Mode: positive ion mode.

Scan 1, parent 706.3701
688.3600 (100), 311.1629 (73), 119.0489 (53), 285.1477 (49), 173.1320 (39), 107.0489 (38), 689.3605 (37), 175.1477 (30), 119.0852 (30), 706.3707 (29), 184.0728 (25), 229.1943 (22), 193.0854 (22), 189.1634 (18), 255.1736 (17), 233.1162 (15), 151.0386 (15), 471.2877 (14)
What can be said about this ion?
Precursor loses H2O to 688.3600. Candidate ion formulas, none certain: C42H51F3NO5+ (score 0.71, explains 94%); C44H52NO7+ (score 0.23, explains 94%). Assuming C42H51F3NO5+: fragments: 688.3600 C42H49F3NO4+, 311.1629 C20H23O3+, 285.1477 C18H21O3+, 255.1736 C18H23O+, 233.1162 C14H17O3+, 229.1943 C17H25+, 193.0854 C11H13O3+, 175.1477 C13H19+, 173.1320 C13H17+, 151.0386 C8H7O3+, 119.0852 C9H11+, 119.0489 C8H7O+, 107.0489 C7H7O+. RT 8.2 min.

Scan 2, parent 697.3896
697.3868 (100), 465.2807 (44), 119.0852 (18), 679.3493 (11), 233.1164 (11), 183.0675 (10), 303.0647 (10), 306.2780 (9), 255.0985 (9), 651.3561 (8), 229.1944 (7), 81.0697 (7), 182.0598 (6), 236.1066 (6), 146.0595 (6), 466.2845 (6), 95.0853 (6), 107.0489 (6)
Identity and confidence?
Best ion formula, uncertain: C38H58NaO10+. Estimated probability 0.57. RT 8.9 min.
Peaks:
  81.0697 = C6H9+
  95.0853 = C7H11+
  107.0489 = C7H7O+
  119.0852 = C9H11+
  229.1944 = C17H25+
  233.1164 = C14H17O3+
  255.0985 = C14H16NaO3+
  303.0647 = C19H11O4+
  465.2807 = C24H42NaO7+
  697.3868 = C38H58NaO10+ (precursor)

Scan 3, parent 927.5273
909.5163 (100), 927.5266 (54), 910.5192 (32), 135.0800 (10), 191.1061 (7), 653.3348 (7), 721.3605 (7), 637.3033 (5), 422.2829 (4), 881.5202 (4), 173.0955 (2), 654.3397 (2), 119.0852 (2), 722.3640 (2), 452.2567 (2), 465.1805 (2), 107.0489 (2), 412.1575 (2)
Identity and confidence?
Precursor loses H2O to 909.5163. Small ions: 135.0800 C9H11O+. RT 8.5 min.

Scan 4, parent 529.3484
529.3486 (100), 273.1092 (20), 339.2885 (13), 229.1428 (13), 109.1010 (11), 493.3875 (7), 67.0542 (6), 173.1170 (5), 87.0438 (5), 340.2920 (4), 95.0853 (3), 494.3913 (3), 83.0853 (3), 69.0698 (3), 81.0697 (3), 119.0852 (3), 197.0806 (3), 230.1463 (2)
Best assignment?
C30H50NaO6+; most likely C30H50O6 as [M+Na]+. No structure assigned. Estimated probability 0.76. RT 9.2 min.
Peaks:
  67.0542 = C5H7+
  69.0698 = C5H9+
  81.0697 = C6H9+
  83.0853 = C6H11+
  87.0438 = C4H7O2+
  95.0853 = C7H11+
  109.1010 = C8H13+
  119.0852 = C9H11+
  173.1170 = C9H17O3+
  197.0806 = C10H13O4+
  229.1428 = C12H21O4+
  273.1092 = C14H18NaO4+
  339.2885 = C21H39O3+
  529.3486 = C30H50NaO6+ (precursor)

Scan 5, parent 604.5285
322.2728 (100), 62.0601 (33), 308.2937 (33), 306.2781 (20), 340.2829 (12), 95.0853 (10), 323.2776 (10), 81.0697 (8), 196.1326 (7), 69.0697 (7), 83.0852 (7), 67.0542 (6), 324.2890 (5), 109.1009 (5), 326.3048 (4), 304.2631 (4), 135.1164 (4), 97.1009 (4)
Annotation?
Best ion formula, uncertain: C38H70NO4+. Estimated probability 0.54. RT 10.5 min.
Peaks:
  62.0601 = C2H8NO+
  67.0542 = C5H7+
  69.0697 = C5H9+
  81.0697 = C6H9+
  83.0852 = C6H11+
  95.0853 = C7H11+
  109.1009 = C8H13+
  196.1326 = C11H18NO2+
  304.2631 = C20H34NO+
  306.2781 = C20H36NO+
  308.2937 = C20H38NO+
  322.2728 = C20H36NO2+
  324.2890 = C20H38NO2+
  326.3048 = C20H40NO2+
  340.2829 = C20H38NO3+

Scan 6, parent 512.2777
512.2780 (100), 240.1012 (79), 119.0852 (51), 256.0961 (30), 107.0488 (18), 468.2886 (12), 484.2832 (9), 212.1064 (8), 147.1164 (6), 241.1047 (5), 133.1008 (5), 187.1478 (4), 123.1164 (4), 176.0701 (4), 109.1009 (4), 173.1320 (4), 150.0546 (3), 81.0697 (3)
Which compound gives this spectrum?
Precursor loses CO to 484.2832, CO2 to 468.2886. Candidate ion formulas, none certain: C33H38NO4+ (score 0.82, explains 91%); C25H42N3O6S+ (score 0.17, explains 95%). Assuming C33H38NO4+: main product ions: 484.2832 C32H38NO3+, 468.2886 C32H38NO2+, 256.0961 C15H14NO3+, 240.1012 C15H14NO2+, 212.1064 C14H14NO+, 187.1478 C14H19+, 176.0701 C10H10NO2+, 173.1320 C13H17+, 150.0546 C8H8NO2+, 147.1164 C11H15+, 133.1008 C10H13+, 123.1164 C9H15+, 119.0852 C9H11+, 109.1009 C8H13+, 107.0488 C7H7O+, 81.0697 C6H9+. RT 7.7 min.

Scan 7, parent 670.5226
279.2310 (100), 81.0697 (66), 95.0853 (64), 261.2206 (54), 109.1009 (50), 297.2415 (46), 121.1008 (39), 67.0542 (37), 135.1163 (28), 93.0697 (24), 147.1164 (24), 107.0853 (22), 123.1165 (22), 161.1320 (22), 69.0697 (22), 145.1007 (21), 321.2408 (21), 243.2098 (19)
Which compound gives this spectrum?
C38H72NO8+; most likely C38H68O8 as [M+NH4]+. No structure assigned. Estimated probability 0.71. RT 8.9 min.
Peaks:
  67.0542 = C5H7+
  69.0697 = C5H9+
  81.0697 = C6H9+
  93.0697 = C7H9+
  95.0853 = C7H11+
  107.0853 = C8H11+
  109.1009 = C8H13+
  123.1165 = C9H15+
  135.1163 = C10H15+
  145.1007 = C11H13+
  147.1164 = C11H15+
  161.1320 = C12H17+
  243.2098 = C18H27+
  261.2206 = C18H29O+
  279.2310 = C18H31O2+
  297.2415 = C18H33O3+
  321.2408 = C20H33O3+

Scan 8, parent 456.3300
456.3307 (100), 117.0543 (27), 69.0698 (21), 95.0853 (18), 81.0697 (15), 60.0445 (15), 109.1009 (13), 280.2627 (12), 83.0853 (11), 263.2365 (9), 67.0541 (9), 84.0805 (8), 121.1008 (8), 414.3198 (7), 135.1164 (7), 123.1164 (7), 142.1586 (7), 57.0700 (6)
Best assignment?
Best ion formula, uncertain: C25H46NO6+. Estimated probability 0.72. RT 7.6 min.
Peaks:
  57.0700 = C4H9+
  60.0445 = C2H6NO+
  67.0541 = C5H7+
  69.0698 = C5H9+
  81.0697 = C6H9+
  83.0853 = C6H11+
  84.0805 = C5H10N+
  95.0853 = C7H11+
  109.1009 = C8H13+
  117.0543 = C5H9O3+
  123.1164 = C9H15+
  135.1164 = C10H15+
  142.1586 = C9H20N+
  263.2365 = C18H31O+
  280.2627 = C18H34NO+
  414.3198 = C23H44NO5+ (C2H2O lost)
  456.3307 = C25H46NO6+ (precursor)

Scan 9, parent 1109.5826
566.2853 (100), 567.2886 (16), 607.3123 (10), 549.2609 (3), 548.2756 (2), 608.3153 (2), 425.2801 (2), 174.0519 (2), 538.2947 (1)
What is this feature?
Composition C68H82N2NaO10+; not identified further. This ion alone may not settle the call. Much of the strong signal is not assigned to this ion. RT 8.1 min.

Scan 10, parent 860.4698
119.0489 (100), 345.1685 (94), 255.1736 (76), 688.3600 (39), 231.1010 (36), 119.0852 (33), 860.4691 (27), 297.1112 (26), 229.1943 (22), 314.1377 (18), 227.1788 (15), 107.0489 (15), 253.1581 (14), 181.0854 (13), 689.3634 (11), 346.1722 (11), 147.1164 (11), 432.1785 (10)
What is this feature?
Small ions: 147.1164 C11H15+, 119.0852 C9H11+, 107.0489 C7H7O+. RT 7.7 min.

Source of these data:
Organism: Alternaria
MS platform: Q Exactive
Study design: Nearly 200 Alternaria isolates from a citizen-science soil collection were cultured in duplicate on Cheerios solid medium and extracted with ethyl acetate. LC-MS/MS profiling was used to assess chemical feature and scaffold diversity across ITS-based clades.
Time: 3 weeks
Extract: ethyl acetate
Method: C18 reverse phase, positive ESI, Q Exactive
Material: fungal culture extract
Title: Chemical and Genetic Fungal Diversity
Keywords: LCMS, ALTERNARIA
